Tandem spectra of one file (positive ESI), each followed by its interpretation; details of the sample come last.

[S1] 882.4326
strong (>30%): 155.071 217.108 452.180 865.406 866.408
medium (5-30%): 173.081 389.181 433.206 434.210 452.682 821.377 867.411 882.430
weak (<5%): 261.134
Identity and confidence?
Ion formula probably C40H68NO20+. (p = 0.87). RT 6.0 min.
Peak assignments: 155.071 = C8H11O3+; 173.081 = C8H13O4+; 217.108 = C10H17O5+; 261.134 = C12H21O6+; 389.181 = C18H29O9+; 452.180 = C18H30NO12+; 821.377 = C38H61O19+; 865.406 = C40H65O20+; 882.430 = C40H68NO20+ precursor

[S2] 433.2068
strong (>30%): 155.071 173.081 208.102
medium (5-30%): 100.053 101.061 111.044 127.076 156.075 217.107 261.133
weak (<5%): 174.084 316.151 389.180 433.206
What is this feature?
Tentatively 1,4,7,14,17,20-hexaoxacyclohexacosane-8,13,21,26-tetrone, O=C1CCCCC(=O)OCCOCCOC(=O)CCCCC(=O)OCCOCCO1 or a related isomer (C20H32O10, [M+H]+). Class: Carboxylic acids and derivatives. (p = 0.52). RT 6.0 min.
Ranked candidates for C20H32O10 [M+H]+: 1,4,7,14,17,20-hexaoxacyclohexacosane-8,13,21,26-tetrone, O=C1CCCCC(=O)OCCOCCOC(=O)CCCCC(=O)OCCOCCO1 (0.38); other (0.62)
Peak assignments: 101.061 = C5H9O2+; 111.044 = C6H7O2+; 127.076 = C7H11O2+; 155.071 = C8H11O3+; 173.081 = C8H13O4+; 217.107 = C10H17O5+; 261.133 = C12H21O6+; 389.180 = C18H29O9+; 433.206 = C20H33O10+ precursor

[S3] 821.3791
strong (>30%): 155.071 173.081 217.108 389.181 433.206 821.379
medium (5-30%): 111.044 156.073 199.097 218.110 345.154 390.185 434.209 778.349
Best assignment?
Ion formula probably C38H61O19+. (p = 0.58). RT 6.0 min.
Ranked candidates for C38H60O19 [M+H]+: O=C1CCCCC(=O)OCCOCCOC(=O)CCCCC(=O)OCCOC(=O)CCCCC(=O)OCCOCCOC(=O)CCCCC(=O)OCCOCCO1 (in silico) (0.18); other (0.82)
Peak assignments: 111.044 = C6H7O2+; 155.071 = C8H11O3+; 173.081 = C8H13O4+; 199.097 = C10H15O4+; 217.108 = C10H17O5+; 345.154 = C16H25O8+; 389.181 = C18H29O9+; 821.379 = C38H61O19+ precursor

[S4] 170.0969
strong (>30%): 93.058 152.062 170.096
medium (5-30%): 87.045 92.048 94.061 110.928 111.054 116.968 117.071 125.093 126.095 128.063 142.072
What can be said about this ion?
The ion is C12H12N+. Class: Benzene and substituted derivatives. This scan alone may not settle the call. (p = 0.98). RT 6.2 min.
Peak assignments: 92.048 = C6H6N+; 117.071 = C9H9+; 170.096 = C12H12N+ precursor

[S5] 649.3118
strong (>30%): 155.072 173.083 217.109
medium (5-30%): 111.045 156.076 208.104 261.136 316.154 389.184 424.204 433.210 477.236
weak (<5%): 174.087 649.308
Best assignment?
Ion formula probably C30H49O15+. (p = 0.66). RT 6.7 min.
Ranked candidates for C30H48O15 [M+H]+: O=C1CCCCC(=O)OCCOCCOC(=O)CCCCC(=O)OCCOCCOC(=O)CCCCC(=O)OCCOCCO1 (in silico) (0.22); other (0.78)
Peak assignments: 111.045 = C6H7O2+; 155.072 = C8H11O3+; 173.083 = C8H13O4+; 217.109 = C10H17O5+; 261.136 = C12H21O6+; 389.184 = C18H29O9+; 433.210 = C20H33O10+; 477.236 = C22H37O11+; 649.308 = C30H49O15+ precursor

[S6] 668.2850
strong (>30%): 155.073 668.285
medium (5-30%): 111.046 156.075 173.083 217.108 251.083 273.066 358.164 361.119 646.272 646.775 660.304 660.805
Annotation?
Candidate ion formulas, none certain: C39H42NO9+ 0.12. Small ions: 111.046 C6H7O2+. RT 6.7 min.

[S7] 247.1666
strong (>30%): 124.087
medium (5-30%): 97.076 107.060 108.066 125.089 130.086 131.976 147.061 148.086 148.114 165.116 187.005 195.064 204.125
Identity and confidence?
Ion formula probably C12H19N6+. This scan alone may not settle the call. (p = 0.83). RT 6.8 min.
Peak assignments: 97.076 = C5H9N2+; 107.060 = C6H7N2+; 124.087 = C6H10N3+; 148.086 = C8H10N3+; 204.125 = C10H14N5+

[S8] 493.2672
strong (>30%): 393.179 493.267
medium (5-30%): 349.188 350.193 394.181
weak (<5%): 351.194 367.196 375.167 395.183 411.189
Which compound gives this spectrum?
Ion C27H38N2NaO5+, likely [M+Na]+ of C27H38N2O5; structure open. This ion alone may not settle the call. (p = 0.72). RT 6.8 min.

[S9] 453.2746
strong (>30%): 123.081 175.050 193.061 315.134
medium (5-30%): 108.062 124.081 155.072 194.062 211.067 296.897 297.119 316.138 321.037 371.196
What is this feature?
Ion formula probably C27H37N2O4+. (p = 0.52). RT 6.9 min.
Peak assignments: 123.081 = C8H11O+; 155.072 = C8H11O3+; 175.050 = C9H7N2O2+; 193.061 = C9H9N2O3+; 315.134 = C17H19N2O4+; 371.196 = C21H27N2O4+

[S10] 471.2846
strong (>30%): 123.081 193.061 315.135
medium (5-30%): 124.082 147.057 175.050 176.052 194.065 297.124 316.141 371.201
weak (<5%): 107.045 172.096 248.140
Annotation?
Ion formula probably C27H39N2O5+. (p = 0.52). RT 6.9 min.
Peak assignments: 123.081 = C8H11O+; 147.057 = C8H7N2O+; 172.096 = C8H14NO3+; 175.050 = C9H7N2O2+; 193.061 = C9H9N2O3+; 297.124 = C17H17N2O3+; 315.135 = C17H19N2O4+

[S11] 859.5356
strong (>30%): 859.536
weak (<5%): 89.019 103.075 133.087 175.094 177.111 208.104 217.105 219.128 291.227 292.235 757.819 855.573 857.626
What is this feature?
Ion formula probably C43H80NaO15+. This ion alone may not settle the call. RT 7.0 min.

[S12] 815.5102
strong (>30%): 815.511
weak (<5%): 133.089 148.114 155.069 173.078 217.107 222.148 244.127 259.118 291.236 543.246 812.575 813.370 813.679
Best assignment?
[M+Na]+ of C41H76O14; best candidate, uncertain: CCCCCCCCCc1ccc(OCCOCCOCCOCCOCCOCCOCCOCCOCCOCCOCCOCCOCCO)cc1. This ion alone may not settle the call. (p = 0.61). RT 7.0 min.
Peak assignments: 173.078 = C6H14NaO4+; 543.246 = C24H40NaO12+; 815.511 = C41H76NaO14+ precursor

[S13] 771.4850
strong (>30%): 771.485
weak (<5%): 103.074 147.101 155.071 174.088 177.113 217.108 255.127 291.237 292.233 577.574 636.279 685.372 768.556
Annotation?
Ion formula probably C39H72NaO13+. This ion alone may not settle the call. (p = 0.71). RT 7.0 min.
Peak assignments: 103.074 = C5H11O2+; 155.071 = C8H11O3+; 177.113 = C8H17O4+; 217.108 = C10H17O5+; 685.372 = C33H58NaO13+; 771.485 = C39H72NaO13+ precursor

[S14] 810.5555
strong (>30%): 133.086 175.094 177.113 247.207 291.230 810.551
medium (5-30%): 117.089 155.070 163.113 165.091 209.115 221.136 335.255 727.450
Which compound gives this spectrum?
Ion formula probably C41H80NO14+. (p = 0.57). RT 7.1 min.
Ranked candidates for C41H76O14 [M+NH4]+: CCCCCCCCCc1ccc(OCCOCCOCCOCCOCCOCCOCCOCCOCCOCCOCCOCCOCCO)cc1 (0.18); CCCCCC(C)(CC)c1ccc(OCCOCCOCCOCCOCCOCCOCCOCCOCCOCCOCCOCCOCCO)cc1 (0.04); other (0.78)
Peak assignments: 133.086 = C6H13O3+; 155.070 = C8H11O3+; 163.113 = C11H15O+; 165.091 = C10H13O2+; 177.113 = C8H17O4+; 247.207 = C17H27O+; 291.230 = C19H31O2+; 335.255 = C21H35O3+; 810.551 = C41H80NO14+ precursor

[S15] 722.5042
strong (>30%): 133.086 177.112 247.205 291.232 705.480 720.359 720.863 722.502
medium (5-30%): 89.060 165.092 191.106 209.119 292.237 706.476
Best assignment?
Tentatively CCCCCCCCCc1ccc(OCCOCCOCCOCCOCCOCCOCCOCCOCCOCCOCCO)cc1 or a related isomer (C37H68O12, [M+NH4]+). (p = 0.52). RT 7.1 min.
Ranked candidates for C37H68O12 [M+NH4]+: CCCCCCCCCc1ccc(OCCOCCOCCOCCOCCOCCOCCOCCOCCOCCOCCO)cc1 (0.27); CCCCCCC(C)(C)c1ccc(OCCOCCOCCOCCOCCOCCOCCOCCOCCOCCOCCO)cc1 (0.14); CCC(C)CCC(CC)c1ccc(OCCOCCOCCOCCOCCOCCOCCOCCOCCOCCOCCO)cc1 (0.03); other (0.56)
Peak assignments: 89.060 = C4H9O2+; 133.086 = C6H13O3+; 165.092 = C10H13O2+; 177.112 = C8H17O4+; 191.106 = C12H15O2+; 209.119 = C12H17O3+; 247.205 = C17H27O+; 291.232 = C19H31O2+; 705.480 = C37H69O12+; 706.476 = C36H68NO12+; 722.502 = C37H72NO12+ precursor

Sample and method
Mass spectrometer: maXis
Run details: method: C18 reversed phase, positive mode, LC-MS/MS, maXis Impact; run type: blank
Data set: Swab background analysis of catchall buccal swabs
